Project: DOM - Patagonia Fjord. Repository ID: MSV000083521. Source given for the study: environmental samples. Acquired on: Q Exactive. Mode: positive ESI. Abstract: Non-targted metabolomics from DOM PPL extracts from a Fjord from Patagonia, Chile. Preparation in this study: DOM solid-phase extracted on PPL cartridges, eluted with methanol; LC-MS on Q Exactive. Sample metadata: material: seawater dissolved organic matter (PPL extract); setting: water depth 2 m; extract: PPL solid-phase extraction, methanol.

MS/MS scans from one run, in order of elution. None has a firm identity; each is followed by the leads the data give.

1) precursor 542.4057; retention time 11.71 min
81.0702 → 10 C6H9+
83.0859 → 9 C6H11+
85.1013 → 4 C6H13+
89.0597 → 5
93.0699 → 7 C7H9+
95.0856 → 18 C7H11+
97.0649 → 13 C6H9O+
97.1012 → 6 C7H13+
99.0439 → 9 C5H7O2+
107.0855 → 8 C8H11+
109.1014 → 11 C8H13+
111.0805 → 6 C7H11O+
121.1013 → 10
123.0806 → 6
123.1169 → 8 C9H15+
125.0961 → 4 C8H13O+
137.0963 → 4 C9H13O+
149.1327 → 4 C11H17+
285.2434 → 11 C17H33O3+
311.2581 → 100 C19H35O3+
313.2733 → 37 C19H37O3+
355.2855 → 5 C21H39O4+
Interpretation: Tentative composition C30H56NO7+.

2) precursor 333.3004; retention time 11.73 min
83.0857 → 4 C6H11+
85.1015 → 16 C6H13+
89.0598 → 100
91.0542 → 13 C7H7+
92.0576 → 6
93.0827 → 2
104.9680 → 4
107.0704 → 5 C4H11O3+
107.0859 → 3
109.1012 → 3
119.0856 → 4 C9H11+
133.0858 → 20
151.0968 → 31 C6H15O4+
240.2687 → 4
241.2725 → 10
254.0397 → 3
284.7673 → 3
Interpretation: Tentatively 2-[2-(2-tridecoxyethoxy)ethoxy]ethanol, CCCCCCCCCCCCCOCCOCCOCCO or a related isomer (C19H40O4, [M+H]+).
Chance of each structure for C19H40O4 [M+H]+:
  0.61 2-[2-(2-tridecoxyethoxy)ethoxy]ethanol, CCCCCCCCCCCCCOCCOCCOCCO
  0.04 2-[2-[2-(11-methyldodecoxy)ethoxy]ethoxy]ethanol, CC(C)CCCCCCCCCCOCCOCCOCCO
  0.35 none of these

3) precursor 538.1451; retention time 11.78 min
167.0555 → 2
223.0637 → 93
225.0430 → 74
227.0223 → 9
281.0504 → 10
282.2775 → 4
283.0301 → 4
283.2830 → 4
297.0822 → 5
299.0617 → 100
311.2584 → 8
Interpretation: Reads as siloxane background ion.

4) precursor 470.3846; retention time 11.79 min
81.0700 → 8 C6H9+
83.0855 → 3
85.1012 → 6 C6H13+
91.0543 → 5 C7H7+
93.0700 → 39 C7H9+
95.0856 → 7 C7H11+
105.0700 → 6 C8H9+
107.0855 → 7 C8H11+
109.1013 → 7 C8H13+
123.1169 → 8 C9H15+
125.0963 → 8 C8H13O+
133.1012 → 50 C10H13+
151.1118 → 28 C10H15O+
211.2049 → 3
229.2165 → 2
285.2425 → 100 C17H33O3+
313.2373 → 4 C18H33O4+
435.3465 → 2
453.3573 → 6 C27H49O5+ (NH3 lost)
Interpretation: Tentative composition C27H52NO5+.

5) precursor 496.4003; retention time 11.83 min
81.0700 → 11 C6H9+
83.0857 → 6 C6H11+
91.0543 → 6 C7H7+
93.0700 → 42 C7H9+
95.0856 → 7 C7H11+
97.1014 → 4 C7H13+
105.0700 → 7 C8H9+
107.0855 → 11 C8H11+
109.1012 → 8 C8H13+
111.1168 → 3
121.1011 → 8
123.1168 → 10 C9H15+
125.0962 → 9 C8H13O+
133.1012 → 53 C10H13+
135.1169 → 6 C10H15+
149.1324 → 2
151.1119 → 30 C10H15O+
167.1066 → 2
237.2207 → 3
311.2581 → 100 C19H35O3+
339.2541 → 6 C20H35O4+
479.3739 → 6 C29H51O5+ (NH3 lost)
Interpretation: Tentative composition C29H54NO5+.

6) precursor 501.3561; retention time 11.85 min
81.0702 → 3 C6H9+
83.0858 → 3 C6H11+
85.1010 → 2 C6H13+
89.0598 → 7
95.0860 → 4 C7H11+
97.1012 → 2 C7H13+
107.0855 → 3 C8H11+
109.0649 → 2 C7H9O+
109.1016 → 3 C8H13+
111.0802 → 2 C7H11O+
123.0810 → 4
127.9108 → 2
142.9384 → 6
151.0967 → 7 C6H15O4+
313.2738 → 8 C19H37O3+
314.2776 → 14
378.3312 → 2
381.2974 → 4 C21H42NaO4+
383.2584 → 7
463.3400 → 3 C26H48NaO5+ (C3H2 lost)
463.6752 → 2
501.3558 → 100 precursor
Interpretation: The ion is C29H50NaO5+. Another ion of the same compound would help confirm this.

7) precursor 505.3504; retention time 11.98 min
81.0700 → 1
95.0856 → 1 C7H11+
109.1012 → 1
123.0417 → 1
193.0837 → 1
197.1151 → 2 C9H18NaO3+
311.2940 → 1
355.2846 → 1
423.3446 → 29 C24H48NaO4+ (C4H2O2 lost)
425.3498 → 1
505.3504 → 100 precursor
Interpretation: Tentative composition C28H50NaO6+. Another ion of the same compound would help confirm this.

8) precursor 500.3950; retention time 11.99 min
81.0702 → 6 C6H9+
83.0859 → 7 C6H11+
85.1013 → 6 C6H13+
89.0599 → 4
95.0856 → 11 C7H11+
97.1011 → 4
107.0856 → 3
109.1012 → 6 C8H13+
111.1167 → 2
117.0910 → 18 C6H13O2+
121.1014 → 2
123.1169 → 4
133.0860 → 3
193.1431 → 12 C9H21O4+
239.2374 → 6 C16H31O+
277.2152 → 2
311.2576 → 8 C19H35O3+
313.2738 → 100 C19H37O3+
355.2846 → 53 C21H39O4+
377.3266 → 5 C21H45O5+
464.3412 → 10
500.3974 → 5 precursor
Interpretation: Tentative composition C28H54NO6+.

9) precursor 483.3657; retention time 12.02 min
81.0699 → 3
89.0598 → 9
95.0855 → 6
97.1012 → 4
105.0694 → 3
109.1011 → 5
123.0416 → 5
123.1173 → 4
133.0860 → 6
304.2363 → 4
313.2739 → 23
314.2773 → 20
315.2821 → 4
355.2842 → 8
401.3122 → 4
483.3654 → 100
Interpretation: Fragments with one fitting formula: 133.0860 C6H13O3+, 123.1173 C9H15+, 109.1011 C8H13+, 97.1012 C7H13+, 95.0855 C7H11+, 89.0598 C4H9O2+, 81.0699 C6H9+. Possible markers: 133.0860 (polyethylene glycol unit), 89.0598 (polyethylene glycol unit).

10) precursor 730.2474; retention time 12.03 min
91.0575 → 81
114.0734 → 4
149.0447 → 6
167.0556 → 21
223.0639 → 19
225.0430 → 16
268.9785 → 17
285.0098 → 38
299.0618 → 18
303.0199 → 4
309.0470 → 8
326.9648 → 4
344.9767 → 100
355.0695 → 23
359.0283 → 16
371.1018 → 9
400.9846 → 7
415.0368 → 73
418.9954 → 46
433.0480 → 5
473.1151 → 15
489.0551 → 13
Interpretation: Reads as siloxane background ion.

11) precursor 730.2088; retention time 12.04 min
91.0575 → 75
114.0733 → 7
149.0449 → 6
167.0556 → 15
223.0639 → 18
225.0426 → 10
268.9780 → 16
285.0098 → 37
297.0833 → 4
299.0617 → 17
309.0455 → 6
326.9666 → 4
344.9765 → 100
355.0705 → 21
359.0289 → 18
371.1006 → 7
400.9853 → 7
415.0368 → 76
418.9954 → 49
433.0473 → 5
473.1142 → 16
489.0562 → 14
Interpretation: Reads as siloxane background ion.

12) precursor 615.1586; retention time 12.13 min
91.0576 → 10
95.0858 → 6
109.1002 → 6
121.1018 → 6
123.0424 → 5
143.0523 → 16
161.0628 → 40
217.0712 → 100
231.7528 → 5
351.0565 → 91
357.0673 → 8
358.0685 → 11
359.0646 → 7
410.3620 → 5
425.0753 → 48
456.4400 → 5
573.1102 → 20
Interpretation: Losses from the precursor: C3H6 to 573.1102. Fragments with one fitting formula: 95.0858 C7H11+.

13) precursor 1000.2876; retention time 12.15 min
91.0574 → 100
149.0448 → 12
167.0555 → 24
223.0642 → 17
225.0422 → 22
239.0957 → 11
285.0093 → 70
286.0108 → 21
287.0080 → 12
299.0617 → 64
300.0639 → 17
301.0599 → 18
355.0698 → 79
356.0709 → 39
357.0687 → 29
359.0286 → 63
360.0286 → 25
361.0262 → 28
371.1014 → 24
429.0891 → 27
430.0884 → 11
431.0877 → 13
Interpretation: Reads as siloxane background ion.

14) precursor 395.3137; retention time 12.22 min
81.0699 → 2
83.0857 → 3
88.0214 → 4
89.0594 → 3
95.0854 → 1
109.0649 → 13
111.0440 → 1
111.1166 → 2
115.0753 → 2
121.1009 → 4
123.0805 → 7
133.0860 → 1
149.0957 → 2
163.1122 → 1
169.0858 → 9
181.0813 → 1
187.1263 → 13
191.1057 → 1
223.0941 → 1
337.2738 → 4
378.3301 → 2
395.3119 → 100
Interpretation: Fragments with one fitting formula: 163.1122 C11H15O+, 133.0860 C6H13O3+, 115.0753 C6H11O2+, 111.1166 C8H15+, 111.0440 C6H7O2+, 109.0649 C7H9O+, 95.0854 C7H11+, 89.0594 C4H9O2+, 83.0857 C6H11+, 81.0699 C6H9+. Possible markers: 89.0594 (polyethylene glycol unit).

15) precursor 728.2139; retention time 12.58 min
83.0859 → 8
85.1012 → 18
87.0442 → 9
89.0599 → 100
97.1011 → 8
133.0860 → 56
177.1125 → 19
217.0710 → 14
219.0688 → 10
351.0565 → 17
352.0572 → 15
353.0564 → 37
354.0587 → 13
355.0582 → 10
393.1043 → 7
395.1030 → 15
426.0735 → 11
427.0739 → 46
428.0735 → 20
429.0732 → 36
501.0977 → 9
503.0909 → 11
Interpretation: Fragments with one fitting formula: 133.0860 C6H13O3+, 97.1011 C7H13+, 89.0599 C4H9O2+, 87.0442 C4H7O2+, 85.1012 C6H13+, 83.0859 C6H11+. Possible markers: 133.0860 (polyethylene glycol unit), 89.0599 (polyethylene glycol unit).

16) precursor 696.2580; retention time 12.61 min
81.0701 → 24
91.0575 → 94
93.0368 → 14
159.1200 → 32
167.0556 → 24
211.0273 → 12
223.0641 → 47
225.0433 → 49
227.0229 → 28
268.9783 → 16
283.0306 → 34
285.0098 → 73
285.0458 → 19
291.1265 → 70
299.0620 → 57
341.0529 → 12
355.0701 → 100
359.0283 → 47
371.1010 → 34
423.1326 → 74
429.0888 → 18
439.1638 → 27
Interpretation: Reads as siloxane background ion.

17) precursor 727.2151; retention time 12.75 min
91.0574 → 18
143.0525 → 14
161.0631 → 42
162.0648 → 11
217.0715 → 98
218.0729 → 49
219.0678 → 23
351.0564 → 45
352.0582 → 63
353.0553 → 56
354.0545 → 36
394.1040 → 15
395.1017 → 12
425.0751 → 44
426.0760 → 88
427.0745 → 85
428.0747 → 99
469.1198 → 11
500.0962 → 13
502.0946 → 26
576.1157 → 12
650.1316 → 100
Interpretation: Formula candidates: C39H39N2O8S2+ (100% of fragment height).

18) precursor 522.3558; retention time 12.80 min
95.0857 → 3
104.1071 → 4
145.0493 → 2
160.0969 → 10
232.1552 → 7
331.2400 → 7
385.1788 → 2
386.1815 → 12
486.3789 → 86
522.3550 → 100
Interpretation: Losses from the precursor: HCl to 486.3789. Fragments with one fitting formula: 160.0969 C7H14NO3+.

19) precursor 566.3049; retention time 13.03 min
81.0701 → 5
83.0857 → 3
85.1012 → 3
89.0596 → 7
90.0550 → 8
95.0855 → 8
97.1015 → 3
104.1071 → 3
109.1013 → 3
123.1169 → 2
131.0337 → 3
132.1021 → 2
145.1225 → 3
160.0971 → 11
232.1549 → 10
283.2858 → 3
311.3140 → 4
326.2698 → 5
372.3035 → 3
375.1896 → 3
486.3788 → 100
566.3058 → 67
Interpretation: Fragments with one fitting formula: 160.0971 C7H14NO3+, 95.0855 C7H11+, 90.0550 C3H8NO2+, 89.0596 C4H9O2+, 81.0701 C6H9+.

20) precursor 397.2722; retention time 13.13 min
75.0444 → 100 C3H7O2+
80.9480 → 3
83.0859 → 4
84.9599 → 4
85.1013 → 50 C6H13+
90.9765 → 4
95.0857 → 4
97.1012 → 13 C7H13+
98.9842 → 77 H4O4P+
99.1163 → 4
111.1167 → 5 C8H15+
155.0107 → 5 C3H8O5P+
173.0212 → 11 C3H10O6P+
206.9293 → 5
209.0789 → 8
220.9333 → 4
237.1100 → 5
240.9098 → 4
256.8840 → 6
299.2941 → 7 C19H39O2+ (H3PO4 lost)
379.3126 → 15
389.3718 → 4
Interpretation: Tentatively the lipid LPA O-16:0 (C19H41O6P, [M+H]+).

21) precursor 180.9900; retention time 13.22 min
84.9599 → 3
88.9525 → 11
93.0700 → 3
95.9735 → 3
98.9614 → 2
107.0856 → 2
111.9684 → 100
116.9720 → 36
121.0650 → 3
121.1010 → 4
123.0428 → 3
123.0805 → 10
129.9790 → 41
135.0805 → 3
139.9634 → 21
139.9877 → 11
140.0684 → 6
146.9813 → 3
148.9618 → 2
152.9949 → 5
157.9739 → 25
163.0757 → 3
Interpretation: Reads as inorganic or metal-containing ion.

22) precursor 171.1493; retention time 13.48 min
81.0699 → 4 C6H9+ (C3H10N2O lost)
83.0857 → 28 C6H11+ (C3H8N2O lost)
88.9527 → 86
89.0710 → 77 C3H9N2O+ (C6H10 lost)
93.0699 → 19 C7H9+ (C2H10N2O lost)
95.0491 → 7
97.0075 → 4
97.0648 → 7 C6H9O+ (C3H10N2 lost)
106.9632 → 17
107.0856 → 19 C8H11+ (CH8N2O lost)
109.0647 → 5
111.0440 → 11
111.0805 → 52 C7H11O+ (C2H8N2 lost)
124.9741 → 7
125.0598 → 5
125.0960 → 36 C8H13O+ (CH6N2 lost)
135.0805 → 4
147.9894 → 5
148.0184 → 4
153.0549 → 4
153.0913 → 15
171.1492 → 100 precursor
Interpretation: Ion C9H19N2O+, likely [M+H]+ of C9H18N2O; structure open.

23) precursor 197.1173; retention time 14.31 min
93.0700 → 20 C7H9+
95.0492 → 14 C6H7O+
95.0855 → 42 C7H11+
97.0649 → 12 C6H9O+
99.0443 → 13 C5H7O2+ (C6H10O lost)
105.0700 → 15 C8H9+ (C3H8O3 lost)
107.0856 → 37 C8H11+ (C3H6O3 lost)
109.0649 → 28 C7H9O+ (C4H8O2 lost)
109.1011 → 28 C8H13+ (C3H4O3 lost)
119.0857 → 21 C9H11+ (C2H6O3 lost)
121.0645 → 11 C8H9O+ (C3H8O2 lost)
123.0804 → 42
133.1013 → 41 C10H13+ (CH2O2 + H2O lost)
135.1168 → 50 C10H15+ (CH2O3 lost)
137.0598 → 22 C8H9O2+ (C3H8O lost)
137.0961 → 63 C9H13O+ (C2H4O2 lost)
139.0754 → 44 C8H11O2+ (C3H6O lost)
151.0757 → 16 C9H11O2+ (C2H6O lost)
151.1117 → 18 C10H15O+ (CH2O2 lost)
161.0962 → 42 C11H13O+ (2 H2O lost)
179.1067 → 100 C11H15O2+ (H2O lost)
197.1164 → 83 precursor
Interpretation: [M+H]+ of C11H16O3; best candidate, uncertain: Loliolide, CC1(C)CC(O)CC2(C)OC(=O)C=C12. Likely class: Benzofurans.
Chance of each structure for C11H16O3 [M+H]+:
  0.51 Loliolide, CC1(C)CC(O)CC2(C)OC(=O)C=C12
  0.49 none of these
